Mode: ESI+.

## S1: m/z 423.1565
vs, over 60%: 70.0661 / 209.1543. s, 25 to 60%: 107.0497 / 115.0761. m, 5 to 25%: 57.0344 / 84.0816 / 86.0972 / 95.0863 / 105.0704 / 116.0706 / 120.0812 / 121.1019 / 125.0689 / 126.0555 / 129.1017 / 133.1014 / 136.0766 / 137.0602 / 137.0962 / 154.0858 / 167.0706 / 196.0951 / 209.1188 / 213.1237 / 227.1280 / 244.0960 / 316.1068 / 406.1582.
By mass alone: 136.0766 C8H10NO+, 133.1014 C10H13+, 126.0555 C6H8NO2+, 121.1019 C9H13+, 120.0812 C8H10N+, 115.0761 C6H11O2+, 107.0497 C7H7O+, 105.0704 C8H9+, 95.0863 C7H11+, 86.0972 C5H12N+, 84.0816 C5H10N+. Commonly read as 86.0972 (leucine or isoleucine immonium), though other structures fit. No confident formula. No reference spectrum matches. tR 6.8 min.

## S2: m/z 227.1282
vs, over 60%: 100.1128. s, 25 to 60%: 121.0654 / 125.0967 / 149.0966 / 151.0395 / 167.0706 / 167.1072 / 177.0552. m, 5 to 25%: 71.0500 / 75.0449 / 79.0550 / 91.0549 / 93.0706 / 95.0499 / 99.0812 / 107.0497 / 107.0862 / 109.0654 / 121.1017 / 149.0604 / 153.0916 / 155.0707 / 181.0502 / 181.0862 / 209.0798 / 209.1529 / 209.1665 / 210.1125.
C12H19O4+; most likely C12H18O4 as [M+H]+. No structure assigned. tR 6.7 min.
Peak formulas, by exact mass: 71.0500 C4H7O+ | 75.0449 C3H7O2+ | 79.0550 C6H7+ | 91.0549 C7H7+ | 93.0706 C7H9+ | 95.0499 C6H7O+ | 99.0812 C6H11O+ | 107.0497 C7H7O+ | 107.0862 C8H11+ | 109.0654 C7H9O+ | 121.0654 C8H9O+ | 121.1017 C9H13+ | 125.0967 C8H13O+ | 149.0604 C9H9O2+ loss of C3H10O2 | 149.0966 C10H13O+ loss of C2H6O3 | 153.0916 C9H13O2+ loss of C3H6O2 | 155.0707 C8H11O3+ loss of C4H8O | 167.0706 C9H11O3+ loss of C3H8O | 167.1072 C10H15O2+ loss of C2H4O2 | 181.0862 C10H13O3+ loss of C2H6O

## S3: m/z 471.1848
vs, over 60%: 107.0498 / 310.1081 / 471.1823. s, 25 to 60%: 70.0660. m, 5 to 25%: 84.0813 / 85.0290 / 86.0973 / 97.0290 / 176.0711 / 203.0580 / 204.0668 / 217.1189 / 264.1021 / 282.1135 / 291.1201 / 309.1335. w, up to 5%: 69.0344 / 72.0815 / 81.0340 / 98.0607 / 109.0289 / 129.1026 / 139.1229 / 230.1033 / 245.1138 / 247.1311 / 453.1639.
Neutral losses: C6H10O5 to 309.1335. By mass alone: 107.0498 C7H7O+, 97.0290 C5H5O2+, 86.0973 C5H12N+, 85.0290 C4H5O2+, 84.0813 C5H10N+. No confident formula. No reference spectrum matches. tR 6.7 min.

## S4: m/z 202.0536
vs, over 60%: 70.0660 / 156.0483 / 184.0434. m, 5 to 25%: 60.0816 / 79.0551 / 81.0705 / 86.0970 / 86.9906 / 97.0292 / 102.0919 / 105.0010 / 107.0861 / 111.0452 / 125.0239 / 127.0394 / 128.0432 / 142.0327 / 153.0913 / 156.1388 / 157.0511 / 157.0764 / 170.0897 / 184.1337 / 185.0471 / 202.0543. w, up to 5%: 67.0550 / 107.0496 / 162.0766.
C8H12NO3S+; most likely C8H11NO3S as [M+H]+. No structure assigned. tR 6.7 min.
Peak formulas, by exact mass: 67.0550 C5H7+ | 70.0660 C4H8N+ | 79.0551 C6H7+ | 81.0705 C6H9+ | 86.0970 C5H12N+ | 86.9906 C3H3OS+ | 97.0292 C5H5O2+ | 102.0919 C5H12NO+ loss of C3O2S | 105.0010 C3H5O2S+ loss of C5H7NO | 107.0496 C7H7O+ loss of CH5NO2S | 107.0861 C8H11+ loss of HNO3S | 111.0452 C6H7O2+ loss of C2H5NOS | 125.0239 C6H5O3+ loss of C2H7NS | 127.0394 C6H7O3+ loss of C2H5NS | 142.0327 C6H8NOS+ loss of C2H4O2 | 156.0483 C7H10NOS+ loss of CH2O2 | 184.0434 C8H10NO2S+ loss of H2O | 202.0543 precursor

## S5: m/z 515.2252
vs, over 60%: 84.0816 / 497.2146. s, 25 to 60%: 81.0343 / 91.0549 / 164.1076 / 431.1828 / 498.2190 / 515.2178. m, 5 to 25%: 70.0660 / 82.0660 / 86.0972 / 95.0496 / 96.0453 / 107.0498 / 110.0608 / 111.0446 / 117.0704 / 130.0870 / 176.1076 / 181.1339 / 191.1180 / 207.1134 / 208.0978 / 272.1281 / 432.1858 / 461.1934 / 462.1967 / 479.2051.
Neutral losses: 2 H2O to 479.2051. Candidate ion formulas, none certain: C23H35N2O11+ 0.52. The first would be C23H34N2O11 as [M+H]+. Assuming C23H35N2O11+: fragments: 497.2146 C23H33N2O10+, 479.2051 C23H31N2O9+, 461.1934 C23H29N2O8+, 431.1828 C22H27N2O7+, 208.0978 C11H14NO3+, 207.1134 C11H15N2O2+, 191.1180 C11H15N2O+, 181.1339 C10H17N2O+, 176.1076 C11H14NO+, 164.1076 C10H14NO+, 130.0870 C6H12NO2+, 117.0704 C9H9+, 111.0446 C6H7O2+, 110.0608 C6H8NO+, 107.0498 C7H7O+, 96.0453 C5H6NO+, 95.0496 C6H7O+, 91.0549 C7H7+, 86.0972 C5H12N+, 84.0816 C5H10N+, 82.0660 C5H8N+, 81.0343 C5H5O+, 70.0660 C4H8N+. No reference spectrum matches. tR 6.7 min.

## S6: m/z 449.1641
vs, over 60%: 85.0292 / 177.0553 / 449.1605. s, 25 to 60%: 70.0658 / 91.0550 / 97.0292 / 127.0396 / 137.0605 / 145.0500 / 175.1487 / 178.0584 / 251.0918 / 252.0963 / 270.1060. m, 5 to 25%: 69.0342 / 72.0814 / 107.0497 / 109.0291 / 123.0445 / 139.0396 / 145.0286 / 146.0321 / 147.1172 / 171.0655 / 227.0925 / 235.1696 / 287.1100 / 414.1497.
By mass alone: 147.1172 C11H15+, 145.0500 C6H9O4+, 139.0396 C7H7O3+, 137.0605 C8H9O2+, 127.0396 C6H7O3+, 123.0445 C7H7O2+, 109.0291 C6H5O2+, 107.0497 C7H7O+, 97.0292 C5H5O2+, 91.0550 C7H7+, 85.0292 C4H5O2+, 72.0814 C4H10N+, 70.0658 C4H8N+, 69.0342 C4H5O+. Commonly read as 91.0550 (benzyl or tropylium), 70.0658 (proline immonium), though other structures fit. No confident formula. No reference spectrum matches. tR 6.7 min.

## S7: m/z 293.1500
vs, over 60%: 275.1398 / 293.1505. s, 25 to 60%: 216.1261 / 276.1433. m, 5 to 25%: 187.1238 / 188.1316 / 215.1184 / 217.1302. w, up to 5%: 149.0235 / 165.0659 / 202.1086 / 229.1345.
C15H21N2O4+; most likely C15H20N2O4 as [M+H]+. No structure assigned. tR 6.7 min.
Peak formulas, by exact mass: 187.1238 C12H15N2+ | 215.1184 C13H15N2O+ loss of C2H6O3 | 216.1261 C13H16N2O+• | 275.1398 C15H19N2O3+ loss of H2O | 293.1505 precursor

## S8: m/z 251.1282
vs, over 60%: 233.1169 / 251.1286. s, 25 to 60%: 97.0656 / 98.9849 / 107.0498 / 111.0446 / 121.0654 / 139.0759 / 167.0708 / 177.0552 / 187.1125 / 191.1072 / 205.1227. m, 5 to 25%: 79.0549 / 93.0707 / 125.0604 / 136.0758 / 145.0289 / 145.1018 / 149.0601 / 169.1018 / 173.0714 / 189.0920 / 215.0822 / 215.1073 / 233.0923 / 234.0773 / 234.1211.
The ion is C14H19O4+. tR 6.8 min.
Peak formulas, by exact mass: 79.0549 C6H7+ | 93.0707 C7H9+ | 97.0656 C6H9O+ | 107.0498 C7H7O+ | 111.0446 C6H7O2+ | 121.0654 C8H9O+ | 125.0604 C7H9O2+ | 139.0759 C8H11O2+ | 145.1018 C11H13+ | 149.0601 C9H9O2+ | 167.0708 C9H11O3+ loss of C5H8O | 169.1018 C13H13+ loss of CH6O4 | 177.0552 C10H9O3+ loss of C4H10O | 187.1125 C13H15O+ loss of CH2O2 + H2O | 189.0920 C12H13O2+ loss of C2H6O2 | 191.1072 C12H15O2+ loss of C2H4O2 | 205.1227 C13H17O2+ loss of CH2O2 | 215.1073 C14H15O2+ loss of 2 H2O | 251.1286 precursor

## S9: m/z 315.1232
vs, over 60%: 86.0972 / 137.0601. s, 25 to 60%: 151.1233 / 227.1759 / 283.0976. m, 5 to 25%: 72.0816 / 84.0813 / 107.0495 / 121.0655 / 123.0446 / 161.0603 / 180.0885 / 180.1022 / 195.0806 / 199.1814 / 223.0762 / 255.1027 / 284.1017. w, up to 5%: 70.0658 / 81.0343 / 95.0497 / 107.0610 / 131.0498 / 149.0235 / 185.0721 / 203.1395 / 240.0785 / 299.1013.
Neutral losses: CH4O to 283.0976, C2H4O2 to 255.1027. By mass alone: 123.0446 C7H7O2+, 121.0655 C8H9O+, 107.0495 C7H7O+, 86.0972 C5H12N+, 84.0813 C5H10N+, 72.0816 C4H10N+. Commonly read as 86.0972 (leucine or isoleucine immonium), though other structures fit. No confident formula. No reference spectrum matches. tR 6.7 min.

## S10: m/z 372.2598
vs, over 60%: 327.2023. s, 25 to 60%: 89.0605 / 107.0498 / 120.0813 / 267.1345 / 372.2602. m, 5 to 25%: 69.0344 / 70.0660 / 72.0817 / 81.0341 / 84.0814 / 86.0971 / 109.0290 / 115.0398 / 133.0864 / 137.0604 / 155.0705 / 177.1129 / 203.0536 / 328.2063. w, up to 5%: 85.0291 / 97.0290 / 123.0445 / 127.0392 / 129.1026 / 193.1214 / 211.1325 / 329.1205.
Neutral losses: C2H7N to 327.2023. By mass alone: 137.0604 C8H9O2+, 133.0864 C6H13O3+, 120.0813 C8H10N+, 115.0398 C5H7O3+, 109.0290 C6H5O2+, 107.0498 C7H7O+, 89.0605 C4H9O2+, 86.0971 C5H12N+, 84.0814 C5H10N+, 81.0341 C5H5O+. Commonly read as 133.0864 (polyethylene glycol unit), 120.0813 (phenylalanine immonium), 89.0605 (polyethylene glycol unit), though other structures fit. No confident formula. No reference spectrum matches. tR 6.7 min.

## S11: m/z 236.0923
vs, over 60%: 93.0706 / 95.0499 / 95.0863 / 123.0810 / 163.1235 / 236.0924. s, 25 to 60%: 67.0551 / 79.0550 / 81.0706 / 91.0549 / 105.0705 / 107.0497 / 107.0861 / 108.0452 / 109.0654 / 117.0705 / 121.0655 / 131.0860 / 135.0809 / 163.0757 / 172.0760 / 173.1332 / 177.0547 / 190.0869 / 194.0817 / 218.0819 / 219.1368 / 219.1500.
The ion is C12H14NO4+. tR 6.7 min.
Peak formulas, by exact mass: 67.0551 C5H7+ | 79.0550 C6H7+ | 81.0706 C6H9+ | 91.0549 C7H7+ | 93.0706 C7H9+ | 95.0499 C6H7O+ | 95.0863 C7H11+ | 105.0705 C8H9+ | 107.0497 C7H7O+ | 107.0861 C8H11+ | 108.0452 C6H6NO+ | 109.0654 C7H9O+ | 117.0705 C9H9+ | 121.0655 C8H9O+ | 123.0810 C8H11O+ | 131.0860 C10H11+ | 135.0809 C9H11O+ | 163.0757 C10H11O2+ loss of C2H3NO2 | 172.0760 C11H10NO+ loss of CH2O2 + H2O | 177.0547 C10H9O3+ loss of C2H5NO | 190.0869 C11H12NO2+ loss of CH2O2 | 194.0817 C10H12NO3+ loss of C2H2O | 218.0819 C12H12NO3+ loss of H2O | 236.0924 precursor

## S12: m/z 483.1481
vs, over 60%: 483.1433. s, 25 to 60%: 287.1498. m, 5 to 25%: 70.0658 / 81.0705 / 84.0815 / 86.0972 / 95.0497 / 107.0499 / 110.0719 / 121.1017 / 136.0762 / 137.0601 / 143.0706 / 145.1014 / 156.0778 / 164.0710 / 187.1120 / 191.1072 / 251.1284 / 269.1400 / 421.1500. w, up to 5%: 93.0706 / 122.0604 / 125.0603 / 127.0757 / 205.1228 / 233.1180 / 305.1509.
By mass alone: 156.0778 C6H10N3O2+, 143.0706 C7H11O3+, 136.0762 C8H10NO+, 127.0757 C7H11O2+, 125.0603 C7H9O2+, 122.0604 C7H8NO+, 121.1017 C9H13+, 110.0719 C5H8N3+, 107.0499 C7H7O+, 95.0497 C6H7O+, 93.0706 C7H9+, 86.0972 C5H12N+, 84.0815 C5H10N+, 81.0705 C6H9+, 70.0658 C4H8N+. Commonly read as 136.0762 (tyrosine immonium), 110.0719 (histidine immonium), 86.0972 (leucine or isoleucine immonium), though other structures fit. No confident formula. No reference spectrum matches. tR 6.7 min.

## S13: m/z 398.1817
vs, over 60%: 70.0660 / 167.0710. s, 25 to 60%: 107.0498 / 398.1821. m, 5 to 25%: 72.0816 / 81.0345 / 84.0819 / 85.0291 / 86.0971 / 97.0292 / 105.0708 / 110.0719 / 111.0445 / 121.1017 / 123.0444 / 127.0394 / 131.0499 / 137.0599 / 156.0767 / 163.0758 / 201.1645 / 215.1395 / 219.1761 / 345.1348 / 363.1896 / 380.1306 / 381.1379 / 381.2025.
By mass alone: 127.0394 C6H7O3+, 123.0444 C7H7O2+, 121.1017 C9H13+, 111.0445 C6H7O2+, 110.0719 C5H8N3+, 107.0498 C7H7O+, 105.0708 C8H9+, 97.0292 C5H5O2+, 86.0971 C5H12N+, 85.0291 C4H5O2+, 72.0816 C4H10N+. Commonly read as 86.0971 (leucine or isoleucine immonium), though other structures fit. No confident formula. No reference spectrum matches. tR 6.7 min.

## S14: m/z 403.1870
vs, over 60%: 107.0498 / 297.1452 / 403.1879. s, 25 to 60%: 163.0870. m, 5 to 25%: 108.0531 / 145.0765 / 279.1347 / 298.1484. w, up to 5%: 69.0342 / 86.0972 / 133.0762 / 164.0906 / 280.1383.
Candidate ion formulas, none certain: C21H27N2O6+ 0.84. The first would be C21H26N2O6 as [M+H]+. Assuming C21H27N2O6+: main product ions: 297.1452 C14H21N2O5+, 279.1347 C14H19N2O4+, 163.0870 C9H11N2O+, 145.0765 C9H9N2+, 107.0498 C7H7O+. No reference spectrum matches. tR 6.8 min.

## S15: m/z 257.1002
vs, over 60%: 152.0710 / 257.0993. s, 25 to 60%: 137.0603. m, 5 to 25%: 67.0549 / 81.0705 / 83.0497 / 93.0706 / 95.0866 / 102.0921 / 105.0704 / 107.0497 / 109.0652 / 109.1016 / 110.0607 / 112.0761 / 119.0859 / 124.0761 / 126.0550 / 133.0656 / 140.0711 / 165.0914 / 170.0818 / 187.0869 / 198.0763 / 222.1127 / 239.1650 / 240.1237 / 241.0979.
By mass alone: 152.0710 C8H10NO2+, 140.0711 C7H10NO2+, 124.0761 C7H10NO+, 119.0859 C9H11+, 112.0761 C6H10NO+, 110.0607 C6H8NO+, 107.0497 C7H7O+, 105.0704 C8H9+, 102.0921 C5H12NO+, 93.0706 C7H9+, 83.0497 C5H7O+, 81.0705 C6H9+, 67.0549 C5H7+. No confident formula. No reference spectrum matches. tR 6.7 min.

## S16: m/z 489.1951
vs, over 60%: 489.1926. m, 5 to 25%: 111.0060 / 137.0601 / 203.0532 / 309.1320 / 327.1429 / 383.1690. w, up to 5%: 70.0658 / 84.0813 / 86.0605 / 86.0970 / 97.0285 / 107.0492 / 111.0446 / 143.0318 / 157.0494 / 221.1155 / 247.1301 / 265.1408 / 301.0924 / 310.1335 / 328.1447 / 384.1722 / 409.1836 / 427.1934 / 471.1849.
Neutral losses: C6H10O5 to 327.1429, C6H12O6 to 309.1320. By mass alone: 111.0446 C6H7O2+, 86.0970 C5H12N+, 86.0605 C4H8NO+. No confident formula. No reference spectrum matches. tR 6.8 min.

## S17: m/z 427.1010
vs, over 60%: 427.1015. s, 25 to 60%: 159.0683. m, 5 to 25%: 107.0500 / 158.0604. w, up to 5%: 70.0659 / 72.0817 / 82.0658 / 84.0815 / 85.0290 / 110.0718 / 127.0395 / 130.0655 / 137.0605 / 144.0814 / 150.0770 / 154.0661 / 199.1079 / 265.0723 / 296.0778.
Tentative composition C17H24KO10+. Another ion of the same compound would help confirm this. tR 6.8 min.

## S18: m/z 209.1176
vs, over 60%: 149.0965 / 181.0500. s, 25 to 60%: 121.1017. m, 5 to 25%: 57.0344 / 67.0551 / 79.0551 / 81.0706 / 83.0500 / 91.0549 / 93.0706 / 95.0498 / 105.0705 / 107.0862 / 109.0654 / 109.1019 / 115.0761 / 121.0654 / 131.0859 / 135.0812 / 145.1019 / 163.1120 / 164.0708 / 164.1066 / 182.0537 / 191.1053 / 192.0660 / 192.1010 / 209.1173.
The ion is C12H17O3+. tR 6.8 min.
Peak formulas, by exact mass: 57.0344 C3H5O+ | 67.0551 C5H7+ | 79.0551 C6H7+ | 81.0706 C6H9+ | 83.0500 C5H7O+ | 91.0549 C7H7+ | 93.0706 C7H9+ | 95.0498 C6H7O+ | 105.0705 C8H9+ | 107.0862 C8H11+ | 109.0654 C7H9O+ | 109.1019 C8H13+ | 115.0761 C6H11O2+ loss of C6H6O | 121.0654 C8H9O+ loss of C4H8O2 | 121.1017 C9H13+ loss of C3H4O3 | 131.0859 C10H11+ loss of C2H6O3 | 135.0812 C9H11O+ loss of C3H6O2 | 145.1019 C11H13+ loss of CH2O2 + H2O | 149.0965 C10H13O+ loss of C2H4O2 | 163.1120 C11H15O+ loss of CH2O2 | 209.1173 precursor

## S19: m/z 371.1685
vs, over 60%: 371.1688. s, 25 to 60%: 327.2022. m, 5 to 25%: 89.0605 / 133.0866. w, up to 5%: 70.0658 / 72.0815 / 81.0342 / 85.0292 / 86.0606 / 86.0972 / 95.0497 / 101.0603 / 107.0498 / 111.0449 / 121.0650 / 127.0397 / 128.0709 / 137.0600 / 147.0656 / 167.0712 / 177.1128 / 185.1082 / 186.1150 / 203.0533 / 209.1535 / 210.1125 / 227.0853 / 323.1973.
Tentative composition C16H28NaO8+. Another ion of the same compound would help confirm this. tR 6.7 min.

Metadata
Sample origin: Cyrtopodium glutiniferum
MS platform: Q Exactive Plus
Preparation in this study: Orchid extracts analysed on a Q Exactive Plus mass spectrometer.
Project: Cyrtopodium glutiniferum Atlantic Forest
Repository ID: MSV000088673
